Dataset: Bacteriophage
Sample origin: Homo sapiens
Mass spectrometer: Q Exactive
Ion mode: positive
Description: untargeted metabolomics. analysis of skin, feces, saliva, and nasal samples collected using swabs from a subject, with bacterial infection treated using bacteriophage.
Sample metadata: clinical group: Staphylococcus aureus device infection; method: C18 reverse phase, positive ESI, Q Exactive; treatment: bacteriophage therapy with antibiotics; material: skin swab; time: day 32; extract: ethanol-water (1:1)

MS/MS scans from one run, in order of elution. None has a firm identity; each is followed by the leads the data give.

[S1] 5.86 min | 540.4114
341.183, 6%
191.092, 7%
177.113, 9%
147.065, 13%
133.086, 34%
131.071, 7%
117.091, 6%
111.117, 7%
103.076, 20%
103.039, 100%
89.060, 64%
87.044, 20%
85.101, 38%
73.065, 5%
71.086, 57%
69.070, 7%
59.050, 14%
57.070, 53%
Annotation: Tentatively CCCCCCCCCCCCCOCCOCCOCCOCCOCCOCCOCC(=O)O or a related isomer (C27H54O9, [M+NH4]+). Likely class: Carboxylic acids and derivatives. Confidence 0.68.
Candidates for C27H54O9 [M+NH4]+, with the chance of each: CCCCCCCCCCCCCOCCOCCOCCOCCOCCOCCOCC(=O)O (0.68) | not listed (0.32)
Assigned peaks: 191.092 = C8H15O5+ | 177.113 = C8H17O4+ | 147.065 = C6H11O4+ | 133.086 = C6H13O3+ | 131.071 = C6H11O3+ | 117.091 = C6H13O2+ | 111.117 = C8H15+ | 103.076 = C5H11O2+ | 103.039 = C4H7O3+ | 89.060 = C4H9O2+ | 87.044 = C4H7O2+ | 85.101 = C6H13+ | 73.065 = C4H9O+ | 71.086 = C5H11+ | 69.070 = C5H9+ | 59.050 = C3H7O+ | 57.070 = C4H9+

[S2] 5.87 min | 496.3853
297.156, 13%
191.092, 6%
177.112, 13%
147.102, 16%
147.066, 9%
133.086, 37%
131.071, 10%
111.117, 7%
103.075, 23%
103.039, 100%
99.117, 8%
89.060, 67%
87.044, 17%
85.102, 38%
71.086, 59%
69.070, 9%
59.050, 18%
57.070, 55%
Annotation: Tentatively CCCCCCCCCCCCCOCCOCCOCCOCCOCCOCC(=O)O or a related isomer (C25H50O8, [M+NH4]+). Likely class: Carboxylic acids and derivatives. Confidence 0.60.
Candidates for C25H50O8 [M+NH4]+, with the chance of each: CCCCCCCCCCCCCOCCOCCOCCOCCOCCOCC(=O)O (0.60) | not listed (0.40)
Assigned peaks: 297.156 = C12H25O8+ | 191.092 = C8H15O5+ | 177.112 = C8H17O4+ | 147.102 = C7H15O3+ | 147.066 = C6H11O4+ | 133.086 = C6H13O3+ | 131.071 = C6H11O3+ | 111.117 = C8H15+ | 103.075 = C5H11O2+ | 103.039 = C4H7O3+ | 99.117 = C7H15+ | 89.060 = C4H9O2+ | 87.044 = C4H7O2+ | 85.102 = C6H13+ | 71.086 = C5H11+ | 69.070 = C5H9+ | 59.050 = C3H7O+ | 57.070 = C4H9+

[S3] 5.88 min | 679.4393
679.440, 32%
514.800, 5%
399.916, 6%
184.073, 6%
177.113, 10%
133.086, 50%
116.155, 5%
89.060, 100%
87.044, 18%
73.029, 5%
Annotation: Ion formula probably C33H68KO11+. This ion alone may not settle the call. Confidence 0.57.
Assigned peaks: 679.440 = C33H68KO11+ precursor | 177.113 = C8H17O4+ | 133.086 = C6H13O3+ | 89.060 = C4H9O2+ | 87.044 = C4H7O2+ | 73.029 = C3H5O2+

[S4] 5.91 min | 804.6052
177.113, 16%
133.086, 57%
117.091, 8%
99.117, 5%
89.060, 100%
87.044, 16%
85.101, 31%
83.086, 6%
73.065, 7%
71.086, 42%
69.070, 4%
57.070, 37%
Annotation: Tentatively CCCCCCCCCCCCCCOCCOCCOCCOCCOCCOCCOCCOCCOCCOCCOCCOCCOCCO or a related isomer (C40H82O14, [M+NH4]+). Likely class: Organooxygen compounds. Confidence 0.52.
Candidates for C40H82O14 [M+NH4]+, with the chance of each: CCCCCCCCCCCCCCOCCOCCOCCOCCOCCOCCOCCOCCOCCOCCOCCOCCOCCO (0.52) | not listed (0.48)
Assigned peaks: 177.113 = C8H17O4+ | 133.086 = C6H13O3+ | 117.091 = C6H13O2+ | 99.117 = C7H15+ | 89.060 = C4H9O2+ | 87.044 = C4H7O2+ | 85.101 = C6H13+ | 83.086 = C6H11+ | 73.065 = C4H9O+ | 71.086 = C5H11+ | 69.070 = C5H9+ | 57.070 = C4H9+

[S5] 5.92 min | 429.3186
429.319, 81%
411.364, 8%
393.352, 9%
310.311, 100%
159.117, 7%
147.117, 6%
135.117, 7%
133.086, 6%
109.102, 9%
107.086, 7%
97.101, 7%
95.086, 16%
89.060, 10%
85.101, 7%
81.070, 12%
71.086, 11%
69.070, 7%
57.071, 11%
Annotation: Ion formula probably C22H46NaO6+. This ion alone may not settle the call.

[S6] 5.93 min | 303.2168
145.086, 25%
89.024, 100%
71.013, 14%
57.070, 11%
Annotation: [M+H]+ of C16H30O5; best candidate, uncertain: dibutyl 2-butoxybutanedioate, CCCCOC(=O)CC(OCCCC)C(=O)OCCCC. Confidence 0.60.
Candidates for C16H30O5 [M+H]+, with the chance of each: dibutyl 2-butoxybutanedioate, CCCCOC(=O)CC(OCCCC)C(=O)OCCCC (0.60) | bis(2-methylpropyl) 2-(2-methylpropoxy)butanedioate, CC(C)COC(=O)CC(OCC(C)C)C(=O)OCC(C)C (0.09) | not listed (0.31)
Assigned peaks: 145.086 = C7H13O3+ | 89.024 = C3H5O3+ | 71.013 = C3H3O2+ | 57.070 = C4H9+

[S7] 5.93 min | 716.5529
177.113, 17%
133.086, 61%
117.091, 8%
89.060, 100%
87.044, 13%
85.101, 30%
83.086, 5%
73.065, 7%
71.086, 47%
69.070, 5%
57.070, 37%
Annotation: Tentatively CCCCCCCCCCCCCCOCCOCCOCCOCCOCCOCCOCCOCCOCCOCCOCCO or a related isomer (C36H74O12, [M+NH4]+). Likely class: Organooxygen compounds. Confidence 0.57.
Candidates for C36H74O12 [M+NH4]+, with the chance of each: CCCCCCCCCCCCCCOCCOCCOCCOCCOCCOCCOCCOCCOCCOCCOCCO (0.57) | not listed (0.43)
Assigned peaks: 177.113 = C8H17O4+ | 133.086 = C6H13O3+ | 117.091 = C6H13O2+ | 89.060 = C4H9O2+ | 87.044 = C4H7O2+ | 85.101 = C6H13+ | 83.086 = C6H11+ | 73.065 = C4H9O+ | 71.086 = C5H11+ | 69.070 = C5H9+ | 57.070 = C4H9+

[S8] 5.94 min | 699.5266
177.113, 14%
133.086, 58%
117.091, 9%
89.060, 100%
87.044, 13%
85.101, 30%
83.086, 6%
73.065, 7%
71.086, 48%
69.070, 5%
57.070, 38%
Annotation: Tentatively CCCCCCCCCCCCCCOCCOCCOCCOCCOCCOCCOCCOCCOCCOCCOCCO or a related isomer (C36H74O12, [M+H]+). Likely class: Organooxygen compounds. Confidence 0.54.
Candidates for C36H74O12 [M+H]+, with the chance of each: CCCCCCCCCCCCCCOCCOCCOCCOCCOCCOCCOCCOCCOCCOCCOCCO (0.54) | CCCCCCCCCCCCOCCCCOCCOCCOCCOCCOCCOCCOCCOCCOCCOCCO (0.04) | not listed (0.42)
Assigned peaks: 177.113 = C8H17O4+ | 133.086 = C6H13O3+ | 117.091 = C6H13O2+ | 89.060 = C4H9O2+ | 87.044 = C4H7O2+ | 85.101 = C6H13+ | 83.086 = C6H11+ | 73.065 = C4H9O+ | 71.086 = C5H11+ | 69.070 = C5H9+ | 57.070 = C4H9+

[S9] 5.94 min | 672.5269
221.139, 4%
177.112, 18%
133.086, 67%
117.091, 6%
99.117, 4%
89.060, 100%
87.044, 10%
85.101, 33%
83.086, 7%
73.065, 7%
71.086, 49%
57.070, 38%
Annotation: Tentatively CCCCCCCCCCCCCCOCCOCCOCCOCCOCCOCCOCCOCCOCCOCCO or a related isomer (C34H70O11, [M+NH4]+). Likely class: Organooxygen compounds. Confidence 0.60.
Candidates for C34H70O11 [M+NH4]+, with the chance of each: CCCCCCCCCCCCCCOCCOCCOCCOCCOCCOCCOCCOCCOCCOCCO (0.60) | not listed (0.40)
Assigned peaks: 221.139 = C10H21O5+ | 177.112 = C8H17O4+ | 133.086 = C6H13O3+ | 117.091 = C6H13O2+ | 99.117 = C7H15+ | 89.060 = C4H9O2+ | 87.044 = C4H7O2+ | 85.101 = C6H13+ | 83.086 = C6H11+ | 73.065 = C4H9O+ | 71.086 = C5H11+ | 57.070 = C4H9+

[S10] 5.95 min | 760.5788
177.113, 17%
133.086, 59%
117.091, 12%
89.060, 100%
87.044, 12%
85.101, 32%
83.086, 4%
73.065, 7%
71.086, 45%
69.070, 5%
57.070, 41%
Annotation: Tentatively CCCCCCCCCCCCCCOCCOCCOCCOCCOCCOCCOCCOCCOCCOCCOCCOCCO or a related isomer (C38H78O13, [M+NH4]+). Likely class: Organooxygen compounds. Confidence 0.53.
Candidates for C38H78O13 [M+NH4]+, with the chance of each: CCCCCCCCCCCCCCOCCOCCOCCOCCOCCOCCOCCOCCOCCOCCOCCOCCO (0.53) | not listed (0.47)
Assigned peaks: 177.113 = C8H17O4+ | 133.086 = C6H13O3+ | 117.091 = C6H13O2+ | 89.060 = C4H9O2+ | 87.044 = C4H7O2+ | 85.101 = C6H13+ | 83.086 = C6H11+ | 73.065 = C4H9O+ | 71.086 = C5H11+ | 69.070 = C5H9+ | 57.070 = C4H9+

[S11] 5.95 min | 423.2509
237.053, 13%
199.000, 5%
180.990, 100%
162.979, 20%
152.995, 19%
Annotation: Likely dibutyl 2-dibutoxyphosphorylbutanedioate, CCCCOC(=O)CC(C(=O)OCCCC)P(=O)(OCCCC)OCCCC (C20H39O7P, [M+H]+). Confidence 0.75.
Candidates for C20H39O7P [M+H]+, with the chance of each: dibutyl 2-dibutoxyphosphorylbutanedioate, CCCCOC(=O)CC(C(=O)OCCCC)P(=O)(OCCCC)OCCCC (0.75) | not listed (0.25)
Assigned peaks: 237.053 = C8H14O6P+ | 199.000 = C4H8O7P+ | 180.990 = C4H6O6P+ | 162.979 = C4H4O5P+ | 152.995 = C3H6O5P+

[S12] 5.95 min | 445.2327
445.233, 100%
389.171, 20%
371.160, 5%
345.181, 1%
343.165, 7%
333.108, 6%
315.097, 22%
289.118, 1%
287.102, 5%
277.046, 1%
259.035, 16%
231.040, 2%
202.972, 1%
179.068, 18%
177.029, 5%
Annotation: [M+Na]+ of C20H39O7P; best candidate, uncertain: dibutyl 2-dibutoxyphosphorylbutanedioate, CCCCOC(=O)CC(C(=O)OCCCC)P(=O)(OCCCC)OCCCC. Likely class: Organic phosphonic acids and derivatives. Confidence 0.54.
Candidates for C20H39O7P [M+Na]+, with the chance of each: dibutyl 2-dibutoxyphosphorylbutanedioate, CCCCOC(=O)CC(C(=O)OCCCC)P(=O)(OCCCC)OCCCC (0.54) | CC(C)COC(=O)CC(C(=O)OCC(C)C)P(=O)(OCC(C)C)OCC(C)C (in silico) (0.06) | not listed (0.40)
Assigned peaks: 445.233 = C20H39NaO7P+ precursor | 389.171 = C16H31NaO7P+ (C4H8 lost) | 371.160 = C16H29NaO6P+ (C4H10O lost) | 345.181 = C15H31NaO5P+ | 343.165 = C15H29NaO5P+ | 333.108 = C12H23NaO7P+ | 315.097 = C12H21NaO6P+ | 289.118 = C11H23NaO5P+ | 287.102 = C11H21NaO5P+ | 259.035 = C8H13NaO6P+ | 231.040 = C7H13NaO5P+ | 202.972 = C4H5NaO6P+ | 179.068 = C8H12NaO3+ | 177.029 = C4H11NaO4P+

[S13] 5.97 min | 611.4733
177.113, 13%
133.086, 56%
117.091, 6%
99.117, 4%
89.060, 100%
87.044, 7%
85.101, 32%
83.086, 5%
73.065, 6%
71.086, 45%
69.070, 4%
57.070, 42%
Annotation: Tentatively CCCCCCCCCCCCCCOCCOCCOCCOCCOCCOCCOCCOCCOCCO or a related isomer (C32H66O10, [M+H]+). Likely class: Organooxygen compounds. Confidence 0.56.
Candidates for C32H66O10 [M+H]+, with the chance of each: CCCCCCCCCCCCCCOCCOCCOCCOCCOCCOCCOCCOCCOCCO (0.56) | not listed (0.44)
Assigned peaks: 177.113 = C8H17O4+ | 133.086 = C6H13O3+ | 117.091 = C6H13O2+ | 99.117 = C7H15+ | 89.060 = C4H9O2+ | 87.044 = C4H7O2+ | 85.101 = C6H13+ | 83.086 = C6H11+ | 73.065 = C4H9O+ | 71.086 = C5H11+ | 69.070 = C5H9+ | 57.070 = C4H9+

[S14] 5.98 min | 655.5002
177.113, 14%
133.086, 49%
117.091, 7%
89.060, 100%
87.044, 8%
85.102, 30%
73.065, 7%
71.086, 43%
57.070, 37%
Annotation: Tentatively CCCCCCCCCCCCCCOCCOCCOCCOCCOCCOCCOCCOCCOCCOCCO or a related isomer (C34H70O11, [M+H]+). Likely class: Organooxygen compounds. Confidence 0.68.
Candidates for C34H70O11 [M+H]+, with the chance of each: CCCCCCCCCCCCCCOCCOCCOCCOCCOCCOCCOCCOCCOCCOCCO (0.68) | not listed (0.32)
Assigned peaks: 177.113 = C8H17O4+ | 133.086 = C6H13O3+ | 117.091 = C6H13O2+ | 89.060 = C4H9O2+ | 87.044 = C4H7O2+ | 85.102 = C6H13+ | 73.065 = C4H9O+ | 71.086 = C5H11+ | 57.070 = C4H9+

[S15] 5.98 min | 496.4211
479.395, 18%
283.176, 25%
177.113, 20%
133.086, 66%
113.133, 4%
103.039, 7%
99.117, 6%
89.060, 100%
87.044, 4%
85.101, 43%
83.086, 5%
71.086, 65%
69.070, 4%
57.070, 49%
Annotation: Tentatively 3,6,9,12,15,18-Hexaoxadotriacontan-1-ol, CCCCCCCCCCCCCCOCCOCCOCCOCCOCCOCCO or a related isomer (C26H54O7, [M+NH4]+). Likely class: Organooxygen compounds. Confidence 0.58.
Candidates for C26H54O7 [M+NH4]+, with the chance of each: 3,6,9,12,15,18-Hexaoxadotriacontan-1-ol, CCCCCCCCCCCCCCOCCOCCOCCOCCOCCOCCO (0.58) | not listed (0.42)
Assigned peaks: 479.395 = C26H55O7+ (NH3 lost) | 283.176 = C12H27O7+ | 113.133 = C8H17+ | 103.039 = C4H7O3+ | 99.117 = C7H15+ | 87.044 = C4H7O2+ | 85.101 = C6H13+ | 83.086 = C6H11+ | 71.086 = C5H11+ | 69.070 = C5H9+ | 57.070 = C4H9+

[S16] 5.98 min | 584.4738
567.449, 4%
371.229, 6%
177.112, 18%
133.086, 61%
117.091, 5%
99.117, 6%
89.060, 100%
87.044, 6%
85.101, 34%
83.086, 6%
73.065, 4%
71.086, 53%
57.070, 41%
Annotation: Tentatively CCCCCCCCCCCCCCOCCOCCOCCOCCOCCOCCOCCOCCO or a related isomer (C30H62O9, [M+NH4]+). Likely class: Organooxygen compounds. Confidence 0.51.
Candidates for C30H62O9 [M+NH4]+, with the chance of each: CCCCCCCCCCCCCCOCCOCCOCCOCCOCCOCCOCCOCCO (0.51) | not listed (0.49)
Assigned peaks: 567.449 = C30H63O9+ (NH3 lost) | 371.229 = C16H35O9+ | 177.112 = C8H17O4+ | 133.086 = C6H13O3+ | 117.091 = C6H13O2+ | 99.117 = C7H15+ | 89.060 = C4H9O2+ | 87.044 = C4H7O2+ | 85.101 = C6H13+ | 83.086 = C6H11+ | 73.065 = C4H9O+ | 71.086 = C5H11+ | 57.070 = C4H9+

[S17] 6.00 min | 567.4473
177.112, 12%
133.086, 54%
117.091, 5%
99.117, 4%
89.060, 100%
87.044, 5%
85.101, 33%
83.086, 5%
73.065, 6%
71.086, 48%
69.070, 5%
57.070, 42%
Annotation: Tentatively CCCCCCCCCCCCCCOCCOCCOCCOCCOCCOCCOCCOCCO or a related isomer (C30H62O9, [M+H]+). Likely class: Organooxygen compounds. Confidence 0.52.
Candidates for C30H62O9 [M+H]+, with the chance of each: CCCCCCCCCCCCCCOCCOCCOCCOCCOCCOCCOCCOCCO (0.52) | not listed (0.48)
Assigned peaks: 177.112 = C8H17O4+ | 133.086 = C6H13O3+ | 117.091 = C6H13O2+ | 99.117 = C7H15+ | 89.060 = C4H9O2+ | 87.044 = C4H7O2+ | 85.101 = C6H13+ | 83.086 = C6H11+ | 73.065 = C4H9O+ | 71.086 = C5H11+ | 69.070 = C5H9+ | 57.070 = C4H9+

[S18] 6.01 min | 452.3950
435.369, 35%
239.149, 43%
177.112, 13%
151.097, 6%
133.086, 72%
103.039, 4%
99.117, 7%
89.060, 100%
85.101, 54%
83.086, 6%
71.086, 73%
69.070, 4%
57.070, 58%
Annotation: Tentatively CCCCCCCCCCCCCCOCCOCCOCCOCCOCCO or a related isomer (C24H50O6, [M+NH4]+). Likely class: Organooxygen compounds. Confidence 0.55.
Candidates for C24H50O6 [M+NH4]+, with the chance of each: CCCCCCCCCCCCCCOCCOCCOCCOCCOCCO (0.55) | not listed (0.45)
Assigned peaks: 435.369 = C24H51O6+ (NH3 lost) | 239.149 = C10H23O6+ | 151.097 = C6H15O4+ | 103.039 = C4H7O3+ | 99.117 = C7H15+ | 85.101 = C6H13+ | 83.086 = C6H11+ | 71.086 = C5H11+ | 69.070 = C5H9+ | 57.070 = C4H9+

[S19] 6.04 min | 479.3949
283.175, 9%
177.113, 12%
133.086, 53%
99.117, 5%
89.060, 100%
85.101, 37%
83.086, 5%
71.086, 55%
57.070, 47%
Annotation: Tentatively 3,6,9,12,15,18-Hexaoxadotriacontan-1-ol, CCCCCCCCCCCCCCOCCOCCOCCOCCOCCOCCO or a related isomer (C26H54O7, [M+H]+). Likely class: Organooxygen compounds. Confidence 0.67.
Candidates for C26H54O7 [M+H]+, with the chance of each: 3,6,9,12,15,18-Hexaoxadotriacontan-1-ol, CCCCCCCCCCCCCCOCCOCCOCCOCCOCCOCCO (0.67) | not listed (0.33)
Assigned peaks: 283.175 = C12H27O7+ | 99.117 = C7H15+ | 85.101 = C6H13+ | 83.086 = C6H11+ | 71.086 = C5H11+ | 57.070 = C4H9+

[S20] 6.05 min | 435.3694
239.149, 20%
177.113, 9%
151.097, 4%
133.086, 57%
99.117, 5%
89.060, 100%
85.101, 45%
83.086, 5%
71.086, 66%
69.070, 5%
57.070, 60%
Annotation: Tentatively CCCCCCCCCCCCCCOCCOCCOCCOCCOCCO or a related isomer (C24H50O6, [M+H]+). Likely class: Organooxygen compounds. Confidence 0.54.
Candidates for C24H50O6 [M+H]+, with the chance of each: CCCCCCCCCCCCCCOCCOCCOCCOCCOCCO (0.54) | not listed (0.46)
Assigned peaks: 239.149 = C10H23O6+ | 151.097 = C6H15O4+ | 99.117 = C7H15+ | 85.101 = C6H13+ | 83.086 = C6H11+ | 71.086 = C5H11+ | 69.070 = C5H9+ | 57.070 = C4H9+

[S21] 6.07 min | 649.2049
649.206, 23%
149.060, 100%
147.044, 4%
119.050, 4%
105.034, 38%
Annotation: Candidate ion formulas, none certain: C36H34NaO10+ 0.45; C21H37N4O19+ 0.09.

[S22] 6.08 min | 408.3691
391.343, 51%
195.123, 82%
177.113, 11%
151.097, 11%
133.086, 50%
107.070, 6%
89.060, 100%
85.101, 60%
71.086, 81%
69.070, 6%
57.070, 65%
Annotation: Tentatively 2-[2-[2-(2-tetradecoxyethoxy)ethoxy]ethoxy]ethanol, CCCCCCCCCCCCCCOCCOCCOCCOCCO or a related isomer (C22H46O5, [M+NH4]+). Likely class: Organooxygen compounds. Confidence 0.69.
Candidates for C22H46O5 [M+NH4]+, with the chance of each: 2-[2-[2-(2-tetradecoxyethoxy)ethoxy]ethoxy]ethanol, CCCCCCCCCCCCCCOCCOCCOCCOCCO (0.69) | not listed (0.31)
Assigned peaks: 391.343 = C22H47O5+ (NH3 lost) | 195.123 = C8H19O5+ | 151.097 = C6H15O4+ | 107.070 = C4H11O3+ | 85.101 = C6H13+ | 71.086 = C5H11+ | 69.070 = C5H9+ | 57.070 = C4H9+

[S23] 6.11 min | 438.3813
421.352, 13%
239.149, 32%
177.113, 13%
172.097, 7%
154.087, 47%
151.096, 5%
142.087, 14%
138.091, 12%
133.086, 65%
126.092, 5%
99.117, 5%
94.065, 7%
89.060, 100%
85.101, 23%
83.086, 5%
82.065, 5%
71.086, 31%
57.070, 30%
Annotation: Ion formula probably C23H52NO6+. This scan alone may not settle the call. Confidence 0.59.
Assigned peaks: 421.352 = C23H49O6+ (NH3 lost) | 239.149 = C10H23O6+ | 172.097 = C8H14NO3+ | 154.087 = C8H12NO2+ | 151.096 = C6H15O4+ | 99.117 = C7H15+ | 85.101 = C6H13+ | 83.086 = C6H11+ | 71.086 = C5H11+ | 57.070 = C4H9+

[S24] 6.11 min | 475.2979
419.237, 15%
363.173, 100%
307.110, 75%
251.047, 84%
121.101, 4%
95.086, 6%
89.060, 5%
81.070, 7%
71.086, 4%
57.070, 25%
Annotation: [M+H]+ of C28H43O4P; best candidate, uncertain: bis(2,4-ditert-butylphenyl) hydrogen phosphate, CC(C)(C)c1ccc(OP(=O)(O)Oc2ccc(C(C)(C)C)cc2C(C)(C)C)c(C(C)(C)C)c1. Likely class: Organic phosphoric acids and derivatives. Confidence 0.57.
Candidates for C28H43O4P [M+H]+, with the chance of each: bis(2,4-ditert-butylphenyl) hydrogen phosphate, CC(C)(C)c1ccc(OP(=O)(O)Oc2ccc(C(C)(C)C)cc2C(C)(C)C)c(C(C)(C)C)c1 (0.57) | not listed (0.43)
Assigned peaks: 363.173 = C20H28O4P+ | 307.110 = C16H20O4P+ | 251.047 = C12H12O4P+ | 121.101 = C9H13+ | 95.086 = C7H11+ | 81.070 = C6H9+ | 71.086 = C5H11+ | 57.070 = C4H9+

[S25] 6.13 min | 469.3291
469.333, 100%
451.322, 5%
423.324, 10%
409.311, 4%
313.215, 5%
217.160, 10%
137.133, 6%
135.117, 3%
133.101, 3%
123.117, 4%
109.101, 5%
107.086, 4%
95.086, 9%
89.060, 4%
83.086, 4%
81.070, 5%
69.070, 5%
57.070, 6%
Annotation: Mass differences fit CH2O2 to 423.324. Fragments with one fitting formula: 137.133 C10H17+, 135.117 C10H15+, 133.101 C10H13+, 123.117 C9H15+, 109.101 C8H13+, 107.086 C8H11+, 95.086 C7H11+, 89.060 C4H9O2+, 83.086 C6H11+, 81.070 C6H9+, 69.070 C5H9+, 57.070 C4H9+.
